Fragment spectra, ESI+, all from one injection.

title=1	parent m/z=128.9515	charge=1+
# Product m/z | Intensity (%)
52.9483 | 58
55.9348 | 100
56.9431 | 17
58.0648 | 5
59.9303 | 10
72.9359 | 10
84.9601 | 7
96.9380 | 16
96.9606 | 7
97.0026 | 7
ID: Reads as inorganic or metal-containing ion. Confidence 0.80.

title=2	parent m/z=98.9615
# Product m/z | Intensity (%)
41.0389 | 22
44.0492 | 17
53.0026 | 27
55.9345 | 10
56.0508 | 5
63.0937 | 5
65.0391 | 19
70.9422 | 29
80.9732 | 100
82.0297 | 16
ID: Reads as inorganic or metal-containing ion. Confidence 0.80.

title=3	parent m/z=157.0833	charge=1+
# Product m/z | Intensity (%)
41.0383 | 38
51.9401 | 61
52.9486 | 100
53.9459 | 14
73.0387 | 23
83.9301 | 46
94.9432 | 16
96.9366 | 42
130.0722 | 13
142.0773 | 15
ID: Precursor loses HCN to 130.0722. No confident formula. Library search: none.

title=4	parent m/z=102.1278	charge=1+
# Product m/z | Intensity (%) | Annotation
41.0391 | 11 | C3H5+ (loss of C3H11N)
44.0503 | 12 | C2H6N+ (loss of C4H10)
46.0306 | 4 | 
46.0654 | 43 | C2H8N+ (loss of C4H8)
57.0694 | 7 | C4H9+ (loss of C2H7N)
58.0655 | 100 | C3H8N+ (loss of C3H8)
72.0813 | 10 | C4H10N+ (loss of C2H6)
74.0967 | 58 | C4H12N+ (loss of C2H4)
102.1275 | 56 | C6H16N+ (precursor)
ID: [M+H]+ of C6H15N, probably Triethylamine, CCN(CC)CC. Confidence 0.80.
Ranked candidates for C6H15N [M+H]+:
- Triethylamine, CCN(CC)CC, p=80%
- none of these, p=20%

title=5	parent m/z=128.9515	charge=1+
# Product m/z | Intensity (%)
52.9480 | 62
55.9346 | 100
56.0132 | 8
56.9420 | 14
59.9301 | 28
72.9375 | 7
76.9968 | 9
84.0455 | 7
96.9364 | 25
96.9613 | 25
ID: Reads as inorganic or metal-containing ion. Confidence 0.80.

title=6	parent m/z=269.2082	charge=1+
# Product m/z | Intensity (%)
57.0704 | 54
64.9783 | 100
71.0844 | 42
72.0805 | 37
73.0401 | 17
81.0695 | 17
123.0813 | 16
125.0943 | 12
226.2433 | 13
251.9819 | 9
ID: Small ions: 71.0844 C5H11+, 57.0704 C4H9+. No confident formula. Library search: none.

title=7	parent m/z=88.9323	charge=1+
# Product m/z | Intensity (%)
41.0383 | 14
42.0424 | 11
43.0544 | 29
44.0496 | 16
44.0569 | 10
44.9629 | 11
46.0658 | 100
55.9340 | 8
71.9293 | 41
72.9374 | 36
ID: Likely iron adduct ion: FeHO2+. Confidence 0.97.

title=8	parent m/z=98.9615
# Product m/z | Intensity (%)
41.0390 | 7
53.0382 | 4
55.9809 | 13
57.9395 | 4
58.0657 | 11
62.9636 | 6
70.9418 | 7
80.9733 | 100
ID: Reads as inorganic or metal-containing ion. Confidence 0.80.

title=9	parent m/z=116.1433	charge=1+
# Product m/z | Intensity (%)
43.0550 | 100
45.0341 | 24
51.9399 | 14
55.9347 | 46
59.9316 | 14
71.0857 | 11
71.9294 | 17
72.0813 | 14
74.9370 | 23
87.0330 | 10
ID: C7H18N+; most likely C7H17N as [M+H]+. No structure assigned. Much of the strong signal is not assigned to this ion.

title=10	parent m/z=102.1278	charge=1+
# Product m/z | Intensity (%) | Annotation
41.0384 | 6 | C3H5+ (loss of C3H11N)
44.0496 | 15 | C2H6N+ (loss of C4H10)
46.0296 | 7 | 
46.0656 | 30 | C2H8N+ (loss of C4H8)
58.0655 | 100 | C3H8N+ (loss of C3H8)
72.0809 | 16 | C4H10N+ (loss of C2H6)
72.9369 | 5 | 
74.0967 | 57 | C4H12N+ (loss of C2H4)
102.1279 | 79 | C6H16N+ (precursor)
ID: [M+H]+ of C6H15N, probably Triethylamine, CCN(CC)CC. Likely class: Organonitrogen compounds. Confidence 0.80.
Ranked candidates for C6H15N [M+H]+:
- Triethylamine, CCN(CC)CC, p=80%
- none of these, p=20%

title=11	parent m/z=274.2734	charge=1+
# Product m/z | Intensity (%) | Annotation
43.0546 | 17 | C3H7+
71.0853 | 9 | C5H11+
88.0764 | 11 | C4H10NO+
106.0884 | 3 | 
116.0618 | 9 | 
166.8734 | 13 | 
168.8650 | 16 | 
197.8645 | 4 | 
256.2644 | 24 | C16H34NO+ (loss of H2O)
274.2726 | 100 | C16H36NO2+ (precursor)
ID: Ion formula C16H36NO2+; adduct and structure open. Confidence 0.99.
Ranked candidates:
- Palmitic acid, CCCCCCCCCCCCCCCC(=O)O as [M+NH4]+, p=30%
- Lauryldiethanolamine, CCCCCCCCCCCCN(CCO)CCO as [M+H]+, p=16%
- none of these, p=54%

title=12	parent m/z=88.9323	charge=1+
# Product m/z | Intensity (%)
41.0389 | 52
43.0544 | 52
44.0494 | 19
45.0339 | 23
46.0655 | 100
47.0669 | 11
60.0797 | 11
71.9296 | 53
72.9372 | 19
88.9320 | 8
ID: Likely iron adduct ion: FeHO2+. Confidence 0.97.

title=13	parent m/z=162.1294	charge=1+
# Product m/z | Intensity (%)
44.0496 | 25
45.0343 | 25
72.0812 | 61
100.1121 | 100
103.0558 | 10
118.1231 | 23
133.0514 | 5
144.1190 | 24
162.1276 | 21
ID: Precursor loses H2O to 144.1190. Small ions: 100.1121 C6H14N+, 44.0496 C2H6N+. No confident formula. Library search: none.

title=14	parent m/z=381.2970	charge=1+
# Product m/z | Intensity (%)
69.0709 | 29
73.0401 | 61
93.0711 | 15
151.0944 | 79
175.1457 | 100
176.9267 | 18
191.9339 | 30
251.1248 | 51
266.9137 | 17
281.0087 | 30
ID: Small ions: 73.0401 C2H5N2O+. No confident formula. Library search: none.

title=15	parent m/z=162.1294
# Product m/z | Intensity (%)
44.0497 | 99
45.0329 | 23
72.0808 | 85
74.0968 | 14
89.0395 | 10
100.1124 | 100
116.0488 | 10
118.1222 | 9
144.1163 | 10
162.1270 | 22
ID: Small ions: 100.1124 C6H14N+, 72.0808 C4H10N+, 44.0497 C2H6N+. No confident formula. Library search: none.

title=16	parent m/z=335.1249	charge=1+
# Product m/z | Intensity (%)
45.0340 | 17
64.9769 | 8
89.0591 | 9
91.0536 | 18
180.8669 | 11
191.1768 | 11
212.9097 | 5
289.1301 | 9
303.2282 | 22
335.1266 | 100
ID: Ion formula probably C19H20NaO4+.

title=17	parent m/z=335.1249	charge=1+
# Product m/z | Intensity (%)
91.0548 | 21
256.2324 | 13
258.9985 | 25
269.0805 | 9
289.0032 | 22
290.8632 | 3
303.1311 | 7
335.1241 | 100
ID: Ion formula probably C19H20NaO4+.

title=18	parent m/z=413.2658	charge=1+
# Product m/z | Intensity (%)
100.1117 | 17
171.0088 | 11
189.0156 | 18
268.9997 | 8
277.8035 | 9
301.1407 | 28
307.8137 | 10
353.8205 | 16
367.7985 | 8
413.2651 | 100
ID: Tentatively Diisooctyl phthalate, CC(C)CCCCCOC(=O)c1ccccc1C(=O)OCCCCCC(C)C or a related isomer (C24H38O4, [M+Na]+).

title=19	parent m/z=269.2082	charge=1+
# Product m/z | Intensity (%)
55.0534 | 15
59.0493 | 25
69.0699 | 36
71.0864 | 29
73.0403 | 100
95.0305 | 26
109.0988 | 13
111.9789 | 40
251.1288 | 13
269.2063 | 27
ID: Small ions: 71.0864 C5H11+, 69.0699 C5H9+, 59.0493 C3H7O+, 55.0534 C4H7+. No confident formula. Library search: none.

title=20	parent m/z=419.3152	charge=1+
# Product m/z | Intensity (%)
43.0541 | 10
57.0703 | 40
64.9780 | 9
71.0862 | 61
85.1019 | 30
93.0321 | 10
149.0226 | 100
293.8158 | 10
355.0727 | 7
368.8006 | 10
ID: Candidate ion formulas, none certain: C26H43O4+ 0.78. If right, neutral C26H42O4, [M+H]+. If C26H43O4+: main product ions: 149.0226 C8H5O3+, 85.1019 C6H13+, 71.0862 C5H11+, 57.0703 C4H9+, 43.0541 C3H7+. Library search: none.

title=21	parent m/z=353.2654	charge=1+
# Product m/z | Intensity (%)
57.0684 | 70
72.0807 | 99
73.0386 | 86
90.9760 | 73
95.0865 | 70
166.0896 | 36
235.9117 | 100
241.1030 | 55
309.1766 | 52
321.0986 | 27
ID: Small ions: 73.0386 C2H5N2O+, 72.0807 C4H10N+. No confident formula. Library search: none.

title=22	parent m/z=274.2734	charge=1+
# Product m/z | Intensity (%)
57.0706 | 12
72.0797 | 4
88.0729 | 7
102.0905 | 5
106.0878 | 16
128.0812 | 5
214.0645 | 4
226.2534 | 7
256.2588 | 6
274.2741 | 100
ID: Ion formula C16H36NO2+; adduct and structure open.

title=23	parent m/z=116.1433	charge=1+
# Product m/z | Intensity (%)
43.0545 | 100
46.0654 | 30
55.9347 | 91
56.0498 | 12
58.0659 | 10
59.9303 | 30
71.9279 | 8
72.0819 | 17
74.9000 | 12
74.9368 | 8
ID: C7H18N+; most likely C7H17N as [M+H]+. No structure assigned.

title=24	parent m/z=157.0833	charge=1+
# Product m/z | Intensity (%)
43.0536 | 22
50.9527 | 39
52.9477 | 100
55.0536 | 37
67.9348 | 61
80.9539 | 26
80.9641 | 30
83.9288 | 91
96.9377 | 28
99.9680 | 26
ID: Small ions: 43.0536 C3H7+. No confident formula. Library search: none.

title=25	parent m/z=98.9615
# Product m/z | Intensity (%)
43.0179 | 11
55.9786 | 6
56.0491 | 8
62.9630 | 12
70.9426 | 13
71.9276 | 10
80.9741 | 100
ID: Reads as inorganic or metal-containing ion. Confidence 0.80.

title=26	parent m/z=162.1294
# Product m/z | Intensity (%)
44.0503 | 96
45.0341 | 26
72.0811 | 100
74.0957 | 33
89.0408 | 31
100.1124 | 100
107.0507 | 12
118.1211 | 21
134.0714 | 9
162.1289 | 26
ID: Small ions: 74.0957 C4H12N+, 44.0503 C2H6N+. No confident formula. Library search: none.

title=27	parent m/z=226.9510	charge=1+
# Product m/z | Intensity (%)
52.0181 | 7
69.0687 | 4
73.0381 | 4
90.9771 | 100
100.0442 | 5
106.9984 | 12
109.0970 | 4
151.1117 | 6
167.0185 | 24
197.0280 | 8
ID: No confident formula. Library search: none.

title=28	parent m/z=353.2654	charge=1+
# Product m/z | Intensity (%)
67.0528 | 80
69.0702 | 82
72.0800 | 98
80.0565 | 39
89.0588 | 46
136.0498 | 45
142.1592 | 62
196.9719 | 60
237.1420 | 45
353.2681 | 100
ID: Small ions: 142.1592 C9H20N+, 89.0588 C4H9O2+, 72.0800 C4H10N+, 69.0702 C5H9+. Commonly read as 89.0588 (polyethylene glycol unit), though other structures fit. No confident formula. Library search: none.

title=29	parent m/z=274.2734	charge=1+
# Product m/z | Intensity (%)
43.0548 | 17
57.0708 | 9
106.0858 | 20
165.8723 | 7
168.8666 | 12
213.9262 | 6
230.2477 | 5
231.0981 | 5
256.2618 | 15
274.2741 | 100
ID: [M+H]+ of C16H35NO2; probably Lauryldiethanolamine, CCCCCCCCCCCCN(CCO)CCO or a near isomer.

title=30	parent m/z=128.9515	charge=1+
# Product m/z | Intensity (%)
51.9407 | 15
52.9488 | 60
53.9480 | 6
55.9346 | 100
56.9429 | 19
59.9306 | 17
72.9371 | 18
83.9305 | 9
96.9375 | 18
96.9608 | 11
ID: Reads as inorganic or metal-containing ion. Confidence 0.80.

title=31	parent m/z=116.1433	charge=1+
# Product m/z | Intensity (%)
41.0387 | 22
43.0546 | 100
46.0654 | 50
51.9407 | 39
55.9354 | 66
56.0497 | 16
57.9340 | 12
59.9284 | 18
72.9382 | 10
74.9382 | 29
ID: C7H18N+; most likely C7H17N as [M+H]+. No structure assigned.

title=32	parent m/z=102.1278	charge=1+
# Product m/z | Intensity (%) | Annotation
41.0382 | 6 | C3H5+ (loss of C3H11N)
44.0500 | 10 | C2H6N+ (loss of C4H10)
46.0659 | 35 | C2H8N+ (loss of C4H8)
58.0657 | 100 | C3H8N+ (loss of C3H8)
72.0813 | 18 | C4H10N+ (loss of C2H6)
74.0965 | 81 | C4H12N+ (loss of C2H4)
102.1275 | 44 | C6H16N+ (precursor)
ID: [M+H]+ of C6H15N, probably Triethylamine, CCN(CC)CC. Confidence 0.80.
Ranked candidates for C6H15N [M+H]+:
- Triethylamine, CCN(CC)CC, p=80%
- none of these, p=20%

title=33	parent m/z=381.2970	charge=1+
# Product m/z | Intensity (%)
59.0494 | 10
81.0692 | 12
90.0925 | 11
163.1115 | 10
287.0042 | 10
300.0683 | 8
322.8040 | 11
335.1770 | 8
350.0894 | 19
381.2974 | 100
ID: Small ions: 81.0692 C6H9+, 59.0494 C3H7O+. No confident formula. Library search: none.

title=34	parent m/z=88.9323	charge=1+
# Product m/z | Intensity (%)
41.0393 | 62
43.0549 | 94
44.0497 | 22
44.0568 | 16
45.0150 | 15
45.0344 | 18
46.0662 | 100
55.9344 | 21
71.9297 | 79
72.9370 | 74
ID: Likely iron adduct ion: FeHO2+. Confidence 0.97.

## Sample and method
Organism: Homo sapiens
Mass spectrometer: 6545 Q-TOF LC/MS
Study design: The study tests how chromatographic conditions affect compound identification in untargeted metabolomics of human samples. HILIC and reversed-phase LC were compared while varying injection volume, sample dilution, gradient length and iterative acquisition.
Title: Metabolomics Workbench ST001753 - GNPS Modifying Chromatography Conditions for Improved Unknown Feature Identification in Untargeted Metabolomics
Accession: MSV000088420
